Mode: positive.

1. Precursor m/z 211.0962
Major [over 25%]: [109.0651 [C7H9O+]	123.0806 [C8H11O+]	137.0597 [C8H9O2+]	151.0753 [C9H11O2+]	165.0910 [C10H13O2+]	179.0704 [C10H11O3+]	193.0860 [C11H13O3+]	211.0965 [precursor]]
Minor [up to 25%]: [93.0702 [C7H9+]	95.0496 [C6H7O+]	95.0860 [C7H11+]	105.0702 [C8H9+]	107.0858 [C8H11+]	111.0444 [C6H7O2+]	119.0857 [C9H11+]	128.9510	133.0648 [C9H9O+]	133.1012 [C10H13+]	135.0804 [C9H11O+]	137.0961 [C9H13O+]	147.0802 [C10H11O+]	151.0390 [C8H7O3+]	151.1117	175.0755 [C11H11O2+]	175.1118	179.0344	183.1017 [C10H15O3+]	193.1223]
Assignment: Ion formula C11H15O4+; adduct and structure open. A better scan would help confirm this. Confidence 0.97. Observed at 4.2 min.

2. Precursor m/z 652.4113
Major [over 25%]: [89.0603 [C4H9O2+ from *CCOCCO]	133.0860 [C6H13O3+ from *CCOCCOCCO]]
Minor [up to 25%]: [51.0424	58.9706	84.9960	86.0969	87.0445 [C4H7O2+]	168.9782	177.1121 [C8H17O4+ from *CCOCCOCCOCCO]	445.1859	577.8768	635.3837	652.4125 [precursor]]
Assignment: Likely HO-PEG14-OH, OCCOCCOCCOCCOCCOCCOCCOCCOCCOCCOCCOCCOCCOCCO (C28H58O15, [M+NH4]+). Likely class: Organooxygen compounds. Confidence 0.83. Observed at 4.2 min.
Ranked candidates for C28H58O15 [M+NH4]+: HO-PEG14-OH, OCCOCCOCCOCCOCCOCCOCCOCCOCCOCCOCCOCCOCCOCCO, p=83%; something else, p=17%

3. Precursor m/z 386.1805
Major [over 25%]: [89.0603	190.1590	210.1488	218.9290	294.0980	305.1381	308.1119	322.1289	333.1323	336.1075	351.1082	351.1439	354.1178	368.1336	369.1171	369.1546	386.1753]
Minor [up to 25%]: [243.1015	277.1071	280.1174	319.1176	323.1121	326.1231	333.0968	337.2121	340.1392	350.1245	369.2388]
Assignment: Ion formula probably C18H28NO8+. Observed at 4.3 min.

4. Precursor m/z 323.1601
Major [over 25%]: [323.1610 [precursor]]
Minor [up to 25%]: [138.0914 [C8H12NO+]	145.1012 [C11H13+]	173.0965 [C12H13O+]	175.0754 [C11H11O2+]	175.1122 [C12H15O+]	182.0813 [C9H12NO3+]	189.0913 [C12H13O2+]	203.0711 [C12H11O3+]	203.1069 [C13H15O2+]	217.0862 [C13H13O3+]	220.9178	231.1015 [C14H15O3+]	245.0811 [C14H13O4+]	245.1175 [C15H17O3+]	259.0947	259.1318	263.0892	263.1041 [C13H15N2O4+]	263.1393 [C14H19N2O3+]	277.1051	287.1275	291.1010	291.1343 [C15H19N2O4+]	305.1139	305.1368	305.1508 [C16H21N2O4+]	306.1332]
Assignment: C16H23N2O5+; most likely C16H22N2O5 as [M+H]+. No structure assigned. Likely class: Carboxylic acids and derivatives. A better scan would help confirm this. Confidence 0.91. Observed at 4.1 min.
Ranked candidates for C16H22N2O5 [M+H]+: COC(=O)C(N)CCC(=O)NC(Cc1ccccc1)C(=O)OC (in silico), p=17%; something else, p=83%

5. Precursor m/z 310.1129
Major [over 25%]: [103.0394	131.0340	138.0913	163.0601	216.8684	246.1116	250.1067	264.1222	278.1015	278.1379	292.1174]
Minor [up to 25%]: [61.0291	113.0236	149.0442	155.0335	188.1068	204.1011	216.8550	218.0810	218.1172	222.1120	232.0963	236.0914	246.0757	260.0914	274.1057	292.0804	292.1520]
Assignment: Ion formula probably C11H20NO9+. Observed at 4.1 min.

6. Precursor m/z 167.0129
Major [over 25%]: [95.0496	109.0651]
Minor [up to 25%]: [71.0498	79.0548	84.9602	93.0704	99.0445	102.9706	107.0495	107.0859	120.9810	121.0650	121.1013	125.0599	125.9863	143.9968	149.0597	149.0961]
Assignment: Likely inorganic or metal-containing ion. A better scan would help confirm this. Confidence 0.78. Observed at 4.3 min.

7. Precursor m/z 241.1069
Major [over 25%]: [58.0659	107.0858 [C8H11+]	121.0650 [C8H9O+]	135.0806 [C9H11O+]	139.0754 [C8H11O2+]	149.0598 [C9H9O2+]	153.0909 [C9H13O2+]	163.0753 [C10H11O2+]	167.0703 [C9H11O3+]	177.0910 [C11H13O2+]	181.0860 [C10H13O3+]	191.0701 [C11H11O3+]	195.1017 [C11H15O3+]	205.1222	209.0812 [C11H13O4+]	221.2399	223.0962 [C12H15O4+]	223.1079	223.1327	241.1067 [precursor]]
Minor [up to 25%]: [81.0705 [C6H9+]	93.0704 [C7H9+]	109.0650 [C7H9O+]	121.1015 [C9H13+]	123.0807 [C8H11O+]	123.1169 [C9H15+]	181.0498 [C9H9O4+]	205.0860 [C12H13O3+]]
Assignment: C12H17O5+; most likely C12H16O5 as [M+H]+. No structure assigned. Confidence 0.86. Observed at 4.1 min.

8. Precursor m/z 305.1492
Major [over 25%]: [245.1287 [C14H17N2O2+]	305.1513 [precursor]]
Minor [up to 25%]: [124.0758 [C7H10NO+]	157.1011 [C12H13+]	171.1168 [C13H15+]	173.0962 [C12H13O+]	185.0963 [C13H13O+]	189.0912 [C12H13O2+]	199.1116 [C14H15O+]	203.1071 [C13H15O2+]	213.0915 [C14H13O2+]	213.1275 [C15H17O+]	215.1069 [C14H15O2+]	217.0860 [C13H13O3+]	217.0974 [C12H13N2O2+]	220.9095	227.1065 [C15H15O2+]	231.1018 [C14H15O3+]	241.1225	245.0800	245.1169 [C15H17O3+]	259.0966 [C15H15O4+]	259.1322	273.1248 [C15H17N2O3+]	287.0906	287.1039	287.1272	287.1402 [C16H19N2O3+]]
Assignment: C16H21N2O4+; most likely C16H20N2O4 as [M+H]+. No structure assigned. Confidence 0.81. Observed at 4.2 min.

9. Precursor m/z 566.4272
Major [over 25%]: [548.4167 [C30H54N5O4+]	566.4271 [precursor]]
Minor [up to 25%]: [53.9461	96.0813 [C6H10N+]	113.1074 [C6H13N2+]	114.0916 [C6H12NO+]	208.1807	209.1648 [C12H21N2O+]	210.1485	216.9967	217.0097	226.1913 [C12H24N3O+]	227.1751 [C12H23N2O2+]	228.1593 [C12H22NO3+]	245.1859	246.2763	321.2651	322.2487 [C18H32N3O2+]	322.2694	339.2758 [C18H35N4O2+]	340.2593	341.2433 [C18H33N2O4+]	434.3487 [C24H44N5O2+]	435.3328 [C24H43N4O3+]	452.3595 [C24H46N5O3+]	453.3430	476.2988	548.3673]
Assignment: Tentatively O=C1CCCCCNC(=O)CCCCCNC(=O)CCCCCNC(=O)CCCCCNC(=O)CCCCCN1 (C30H55N5O5, [M+H]+). Confidence 0.58. Observed at 4.3 min.
Ranked candidates for C30H55N5O5 [M+H]+: O=C1CCCCCNC(=O)CCCCCNC(=O)CCCCCNC(=O)CCCCCNC(=O)CCCCCN1, p=58%; something else, p=42%

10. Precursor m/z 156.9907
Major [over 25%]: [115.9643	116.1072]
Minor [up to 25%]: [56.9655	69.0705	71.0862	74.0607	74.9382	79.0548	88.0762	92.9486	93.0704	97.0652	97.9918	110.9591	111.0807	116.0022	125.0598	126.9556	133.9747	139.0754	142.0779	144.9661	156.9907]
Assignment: Likely inorganic or metal-containing ion. A better scan would help confirm this. Confidence 0.78. Observed at 4.1 min.

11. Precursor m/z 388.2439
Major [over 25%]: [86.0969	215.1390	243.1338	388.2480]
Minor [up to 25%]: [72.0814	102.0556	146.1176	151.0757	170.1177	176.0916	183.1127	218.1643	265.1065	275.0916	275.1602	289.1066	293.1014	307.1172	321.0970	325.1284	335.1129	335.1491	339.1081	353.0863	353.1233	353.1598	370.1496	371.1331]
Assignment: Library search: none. Ranked ion formulas (unconfirmed): C18H34N3O6+ (63% of fragment height). Top candidate: [M+H]+ of C18H33N3O6. If C18H34N3O6+: peaks explained: 275.1602 C12H23N2O5+, 243.1338 C11H19N2O4+, 215.1390 C10H19N2O3+, 183.1127 C9H15N2O2+, 176.0916 C7H14NO4+, 170.1177 C9H16NO2+, 146.1176 C7H16NO2+, 102.0556 C4H8NO2+, 86.0969 C5H12N+, 72.0814 C4H10N+. Observed at 4.1 min.

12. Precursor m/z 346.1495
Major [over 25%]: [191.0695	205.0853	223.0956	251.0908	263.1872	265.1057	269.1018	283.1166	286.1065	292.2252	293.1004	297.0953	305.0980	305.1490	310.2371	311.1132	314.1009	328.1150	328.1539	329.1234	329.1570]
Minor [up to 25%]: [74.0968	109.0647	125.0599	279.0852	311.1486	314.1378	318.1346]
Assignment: Ion formula probably C15H24NO8+. Observed at 4.2 min.

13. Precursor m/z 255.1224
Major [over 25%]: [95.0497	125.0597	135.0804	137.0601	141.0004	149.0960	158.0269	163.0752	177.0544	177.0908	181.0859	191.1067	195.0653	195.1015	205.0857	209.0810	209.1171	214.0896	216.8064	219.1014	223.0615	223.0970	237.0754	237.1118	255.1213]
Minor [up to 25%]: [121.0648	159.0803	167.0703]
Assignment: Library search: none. No confident formula. Precursor loses H2O to 237.1118, 2 H2O to 219.1014, CH2O2 to 209.1171, C2H4O2 to 195.1015. Small ions: 149.0960 C10H13O+, 137.0601 C8H9O2+, 135.0804 C9H11O+, 125.0597 C7H9O2+, 121.0648 C8H9O+, 95.0497 C6H7O+. Observed at 4.1 min.

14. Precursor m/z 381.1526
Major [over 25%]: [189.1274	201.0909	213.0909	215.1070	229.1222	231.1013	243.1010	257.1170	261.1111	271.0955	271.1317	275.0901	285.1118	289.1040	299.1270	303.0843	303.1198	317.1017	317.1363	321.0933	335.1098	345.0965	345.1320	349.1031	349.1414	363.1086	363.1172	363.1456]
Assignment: Ion formula probably C19H25O8+. A better scan would help confirm this. Observed at 4.2 min.

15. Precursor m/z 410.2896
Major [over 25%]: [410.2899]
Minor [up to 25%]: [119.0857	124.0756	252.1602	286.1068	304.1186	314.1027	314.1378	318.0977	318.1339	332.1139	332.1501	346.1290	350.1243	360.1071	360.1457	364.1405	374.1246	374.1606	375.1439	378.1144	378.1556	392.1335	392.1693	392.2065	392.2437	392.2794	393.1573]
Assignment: Ion formula probably C23H40NO5+. Observed at 4.2 min.

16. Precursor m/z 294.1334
Major [over 25%]: [258.1121 [C15H16NO3+]	276.1227 [C15H18NO4+]	294.1329 [precursor]]
Minor [up to 25%]: [120.0808 [C8H10N+]	138.0912 [C8H12NO+]	139.0387 [C7H7O3+]	150.0914 [C9H12NO+]	166.1225 [C10H16NO+]	188.1066 [C12H14NO+]	202.1224 [C13H16NO+]	206.1172 [C12H16NO2+]	216.1013	220.0963 [C12H14NO3+]	230.1165	234.0744	234.1118	244.0965 [C14H14NO3+]	247.9670	248.0915 [C13H14NO4+]	248.1274	252.9733	262.0705	262.1065	262.1424	266.1020 [C13H16NO5+]	270.9834	276.0860	276.1589]
Assignment: C15H20NO5+; most likely C15H19NO5 as [M+H]+. No structure assigned. Confidence 0.86. Observed at 4.2 min.

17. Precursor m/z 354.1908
Major [over 25%]: [294.1698 [C16H24NO4+]	336.2167	354.1905 [precursor]]
Minor [up to 25%]: [80.0501	88.0398	95.0860 [C7H11+]	140.0706	155.1064 [C9H15O2+]	166.0863 [C9H12NO2+]	175.1120 [C12H15O+]	202.1225 [C13H16NO+]	203.1065 [C13H15O2+]	234.1486 [C14H20NO2+]	262.1067	262.1434 [C15H20NO3+]	276.1223	290.1016	294.0963	304.1169	304.1906	308.1125	318.2064	322.0923	322.1284	322.1626	336.1074	336.1432	337.1277]
Assignment: Ion formula probably C18H28NO6+. A better scan would help confirm this. Confidence 0.82. Observed at 4.2 min.

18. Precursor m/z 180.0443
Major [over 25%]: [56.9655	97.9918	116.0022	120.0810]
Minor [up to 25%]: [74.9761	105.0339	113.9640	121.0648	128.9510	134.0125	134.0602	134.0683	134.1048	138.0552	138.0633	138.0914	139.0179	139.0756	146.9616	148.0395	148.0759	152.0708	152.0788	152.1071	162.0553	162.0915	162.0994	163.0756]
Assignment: Reads as calcium adduct ion (CaC6H10N3O+). Confidence 0.77. Observed at 4.2 min.

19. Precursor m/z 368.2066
Major [over 25%]: [308.1854 [C17H26NO4+]	368.2066 [precursor]]
Minor [up to 25%]: [94.0656 [C6H8N+]	95.0860 [C7H11+]	102.0554 [C4H8NO2+]	119.0858	140.0706	154.0863	155.1066 [C9H15O2+]	173.0961	177.0909	180.1019 [C10H14NO2+]	187.1118	188.1068	205.1225 [C13H17O2+]	216.1382 [C14H18NO+]	219.8638	240.1229	244.1329	248.1643 [C15H22NO2+]	276.1590	290.1011	318.0959	322.1276	336.1077	336.1798	350.1229	350.1590]
Assignment: C19H30NO6+; most likely C19H29NO6 as [M+H]+. No structure assigned. Confidence 0.88. Observed at 4.2 min.

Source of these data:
Source given for the study: environmental samples
Study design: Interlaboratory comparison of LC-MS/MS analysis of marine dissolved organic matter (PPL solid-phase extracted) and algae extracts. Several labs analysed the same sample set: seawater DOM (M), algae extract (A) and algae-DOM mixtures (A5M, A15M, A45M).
Extract: PPL solid-phase extraction
Method: laboratory 8
Material: algae extract 15% in marine DOM
Data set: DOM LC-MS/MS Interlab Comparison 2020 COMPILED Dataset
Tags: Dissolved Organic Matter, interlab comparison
